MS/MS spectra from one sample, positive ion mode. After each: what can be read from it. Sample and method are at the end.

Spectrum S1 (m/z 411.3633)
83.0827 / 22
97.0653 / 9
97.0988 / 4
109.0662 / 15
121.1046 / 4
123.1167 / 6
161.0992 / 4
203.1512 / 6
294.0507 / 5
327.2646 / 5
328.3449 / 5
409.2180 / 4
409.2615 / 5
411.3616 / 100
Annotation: Tentative composition C29H47O+. This scan alone may not settle the call. Retention 9.7 min.

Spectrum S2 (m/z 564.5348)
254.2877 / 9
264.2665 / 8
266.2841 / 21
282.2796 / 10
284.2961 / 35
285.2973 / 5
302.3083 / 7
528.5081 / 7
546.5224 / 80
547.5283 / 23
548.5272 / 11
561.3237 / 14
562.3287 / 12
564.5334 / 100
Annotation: The ion is C36H70NO3+. This scan alone may not settle the call. Retention 9.7 min.

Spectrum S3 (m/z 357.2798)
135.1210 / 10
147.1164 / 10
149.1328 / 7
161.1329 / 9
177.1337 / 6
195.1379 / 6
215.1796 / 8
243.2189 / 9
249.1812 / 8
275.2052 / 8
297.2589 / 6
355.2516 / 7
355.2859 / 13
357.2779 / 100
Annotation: The ion is C24H37O2+. This scan alone may not settle the call. Retention 9.7 min.

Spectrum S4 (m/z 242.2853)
85.1019 / 13 C6H13+
173.0842 / 6
242.2842 / 100 C16H36N+ precursor
Annotation: Tentative composition C16H36N+. This scan alone may not settle the call. Retention 9.7 min.

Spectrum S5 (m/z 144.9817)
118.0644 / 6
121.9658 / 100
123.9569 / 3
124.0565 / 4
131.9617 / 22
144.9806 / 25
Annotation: Tentative composition C2H7ClO3P+. Some main peaks are unassigned, so the spectrum may be mixed. Retention 9.8 min.

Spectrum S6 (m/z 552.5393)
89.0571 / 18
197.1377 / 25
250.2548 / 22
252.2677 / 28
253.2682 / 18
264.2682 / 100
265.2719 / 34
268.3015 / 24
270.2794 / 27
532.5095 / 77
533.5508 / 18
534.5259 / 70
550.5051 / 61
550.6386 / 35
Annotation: Formula: undetermined. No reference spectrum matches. Retention 9.8 min.

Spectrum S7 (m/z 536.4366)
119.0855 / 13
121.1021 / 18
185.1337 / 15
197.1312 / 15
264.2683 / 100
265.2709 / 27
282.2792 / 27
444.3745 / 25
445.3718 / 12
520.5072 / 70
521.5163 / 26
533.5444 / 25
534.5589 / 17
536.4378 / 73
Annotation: By mass alone: 119.0855 C9H11+. Formula: undetermined. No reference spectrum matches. Retention 9.8 min.

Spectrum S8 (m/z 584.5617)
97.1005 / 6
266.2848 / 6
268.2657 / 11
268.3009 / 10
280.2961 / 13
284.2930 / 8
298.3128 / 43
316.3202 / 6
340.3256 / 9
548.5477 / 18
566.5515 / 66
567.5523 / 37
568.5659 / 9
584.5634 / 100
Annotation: The ion is C36H74NO4+. This scan alone may not settle the call. Retention 9.9 min.

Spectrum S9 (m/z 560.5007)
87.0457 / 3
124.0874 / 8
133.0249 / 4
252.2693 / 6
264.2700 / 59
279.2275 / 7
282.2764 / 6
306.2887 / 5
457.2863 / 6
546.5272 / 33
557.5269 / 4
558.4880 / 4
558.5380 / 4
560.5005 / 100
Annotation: The ion is C34H67NNaO3+. This ion alone may not settle the call. Retention 9.9 min.

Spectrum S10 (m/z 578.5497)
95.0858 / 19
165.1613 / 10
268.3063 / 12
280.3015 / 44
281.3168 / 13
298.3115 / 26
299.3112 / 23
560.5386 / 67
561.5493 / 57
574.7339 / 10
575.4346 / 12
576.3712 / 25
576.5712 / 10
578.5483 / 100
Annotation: Tentative composition C37H72NO3+. Retention 9.9 min.

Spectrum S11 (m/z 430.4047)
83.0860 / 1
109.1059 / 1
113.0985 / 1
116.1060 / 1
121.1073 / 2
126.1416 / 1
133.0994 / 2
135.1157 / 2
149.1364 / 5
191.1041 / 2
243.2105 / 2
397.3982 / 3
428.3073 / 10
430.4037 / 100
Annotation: Tentative composition C29H52NO+. This scan alone may not settle the call. Retention 9.9 min.

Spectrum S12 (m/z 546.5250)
95.0851 / 3
135.1185 / 4
150.1343 / 3
152.1551 / 3
158.1168 / 6 C8H16NO2+
174.8182 / 3
252.2684 / 8 C17H34N+
264.2685 / 100 C18H34N+
265.2719 / 19
282.2853 / 9
528.5112 / 7
529.5013 / 4
544.3898 / 5
546.5259 / 78 C36H68NO2+ precursor
Annotation: The ion is C36H68NO2+. Likely class: Sphingolipids. This scan alone may not settle the call. Retention 9.9 min.

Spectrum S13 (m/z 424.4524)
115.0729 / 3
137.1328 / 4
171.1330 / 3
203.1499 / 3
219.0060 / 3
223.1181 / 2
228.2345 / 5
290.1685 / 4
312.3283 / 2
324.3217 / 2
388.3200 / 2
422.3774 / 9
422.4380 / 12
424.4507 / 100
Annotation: Tentative composition C28H58NO+. This scan alone may not settle the call. Retention 9.9 min.

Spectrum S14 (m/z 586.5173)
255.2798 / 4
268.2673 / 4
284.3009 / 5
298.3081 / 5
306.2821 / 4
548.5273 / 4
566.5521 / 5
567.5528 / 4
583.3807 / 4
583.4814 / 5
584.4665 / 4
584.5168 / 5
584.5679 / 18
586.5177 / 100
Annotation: Tentative composition C38H68NO3+. This scan alone may not settle the call. Retention 9.9 min.

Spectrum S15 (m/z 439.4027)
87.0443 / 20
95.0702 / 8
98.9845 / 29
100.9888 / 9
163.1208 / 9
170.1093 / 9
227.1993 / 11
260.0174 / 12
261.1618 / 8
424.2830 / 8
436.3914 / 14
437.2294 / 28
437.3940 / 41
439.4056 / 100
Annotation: By mass alone: 87.0443 C4H7O2+. Formula: undetermined. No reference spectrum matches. Retention 10.0 min.

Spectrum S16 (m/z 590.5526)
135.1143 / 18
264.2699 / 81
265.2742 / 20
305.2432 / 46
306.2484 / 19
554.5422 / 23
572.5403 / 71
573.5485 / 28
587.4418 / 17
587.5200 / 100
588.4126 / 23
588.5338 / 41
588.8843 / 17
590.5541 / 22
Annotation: Tentative composition C38H72NO3+. This scan alone may not settle the call. Retention 10.0 min.

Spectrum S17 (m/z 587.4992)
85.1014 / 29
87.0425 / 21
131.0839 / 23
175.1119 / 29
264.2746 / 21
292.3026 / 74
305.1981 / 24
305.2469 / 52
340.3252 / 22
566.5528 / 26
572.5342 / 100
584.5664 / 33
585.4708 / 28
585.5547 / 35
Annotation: Tentative composition C36H68NaO4+. This scan alone may not settle the call. Retention 10.0 min.

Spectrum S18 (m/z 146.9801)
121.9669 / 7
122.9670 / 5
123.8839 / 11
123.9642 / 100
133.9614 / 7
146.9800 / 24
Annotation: Likely inorganic or metal-containing ion. Retention 10.1 min.

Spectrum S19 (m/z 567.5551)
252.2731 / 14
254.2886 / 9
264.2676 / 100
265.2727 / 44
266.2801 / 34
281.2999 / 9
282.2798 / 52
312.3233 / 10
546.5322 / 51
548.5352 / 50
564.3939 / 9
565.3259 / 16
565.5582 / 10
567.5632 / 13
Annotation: Tentative composition C36H72NO3+. What was isolated is the M+1 isotope of that ion. Retention 10.1 min.

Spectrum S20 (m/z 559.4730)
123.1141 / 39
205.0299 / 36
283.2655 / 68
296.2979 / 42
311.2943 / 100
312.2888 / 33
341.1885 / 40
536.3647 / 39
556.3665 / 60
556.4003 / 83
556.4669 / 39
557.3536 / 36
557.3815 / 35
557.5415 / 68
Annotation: Tentative composition C36H63O4+. This ion alone may not settle the call. Retention 10.2 min.

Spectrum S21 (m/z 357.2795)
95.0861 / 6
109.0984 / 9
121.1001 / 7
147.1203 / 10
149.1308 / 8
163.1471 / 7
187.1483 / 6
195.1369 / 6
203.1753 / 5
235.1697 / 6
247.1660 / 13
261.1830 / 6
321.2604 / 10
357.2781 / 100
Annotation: The ion is C24H37O2+. Retention 10.3 min.

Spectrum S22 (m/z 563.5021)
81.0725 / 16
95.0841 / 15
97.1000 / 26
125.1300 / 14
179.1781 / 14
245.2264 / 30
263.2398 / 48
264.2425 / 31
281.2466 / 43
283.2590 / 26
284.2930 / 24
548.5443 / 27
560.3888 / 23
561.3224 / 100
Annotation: The ion is C36H67O4+. This scan alone may not settle the call. Some main peaks are unassigned, so the spectrum may be mixed. Retention 10.3 min.

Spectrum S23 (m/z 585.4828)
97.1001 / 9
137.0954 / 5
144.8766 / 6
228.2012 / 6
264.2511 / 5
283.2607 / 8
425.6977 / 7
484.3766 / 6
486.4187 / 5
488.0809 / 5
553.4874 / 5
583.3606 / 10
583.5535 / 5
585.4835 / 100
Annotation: Tentative composition C36H66NaO4+. This ion alone may not settle the call. Retention 10.3 min.

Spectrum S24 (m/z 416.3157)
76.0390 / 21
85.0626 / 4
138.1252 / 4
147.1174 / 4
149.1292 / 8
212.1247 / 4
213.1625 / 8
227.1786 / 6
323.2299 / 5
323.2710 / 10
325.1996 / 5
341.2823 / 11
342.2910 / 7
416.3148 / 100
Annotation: The ion is C26H42NO3+. Retention 10.4 min.

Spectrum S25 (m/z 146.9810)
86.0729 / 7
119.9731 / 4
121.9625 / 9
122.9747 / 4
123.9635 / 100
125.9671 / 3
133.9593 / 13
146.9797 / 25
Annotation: Likely inorganic or metal-containing ion. Retention 10.4 min.

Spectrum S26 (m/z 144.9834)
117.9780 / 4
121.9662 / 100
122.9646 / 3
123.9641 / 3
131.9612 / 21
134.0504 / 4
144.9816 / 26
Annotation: Likely inorganic or metal-containing ion. Retention 10.4 min.

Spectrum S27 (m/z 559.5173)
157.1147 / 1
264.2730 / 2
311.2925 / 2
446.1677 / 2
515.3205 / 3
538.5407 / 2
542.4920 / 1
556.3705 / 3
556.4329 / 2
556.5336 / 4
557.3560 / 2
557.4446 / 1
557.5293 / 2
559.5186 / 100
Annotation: The ion is C34H68N2NaO2+. This ion alone may not settle the call. Retention 10.5 min.

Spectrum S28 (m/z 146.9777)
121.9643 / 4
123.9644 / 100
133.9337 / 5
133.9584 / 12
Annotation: Likely inorganic or metal-containing ion. Retention 10.5 min.

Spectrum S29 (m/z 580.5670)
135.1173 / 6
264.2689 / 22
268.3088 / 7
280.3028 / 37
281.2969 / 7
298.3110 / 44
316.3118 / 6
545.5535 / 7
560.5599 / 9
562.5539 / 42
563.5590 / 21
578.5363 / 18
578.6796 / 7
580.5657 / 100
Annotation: Likely the lipid Cer 37:1;O2 (C37H73NO3, [M+H]+). Retention 10.5 min.

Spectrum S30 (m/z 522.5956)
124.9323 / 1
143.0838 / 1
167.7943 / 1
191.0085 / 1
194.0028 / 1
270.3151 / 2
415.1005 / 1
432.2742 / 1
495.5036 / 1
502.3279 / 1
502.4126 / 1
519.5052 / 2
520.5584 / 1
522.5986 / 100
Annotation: Tentative composition C36H76N+. This scan alone may not settle the call. Retention 10.5 min.

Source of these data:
Organism: Homo sapiens
MS platform: maXis
Study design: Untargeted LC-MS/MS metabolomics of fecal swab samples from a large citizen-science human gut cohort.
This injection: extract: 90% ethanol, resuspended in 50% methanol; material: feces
Project: AmericanGut3K dataset
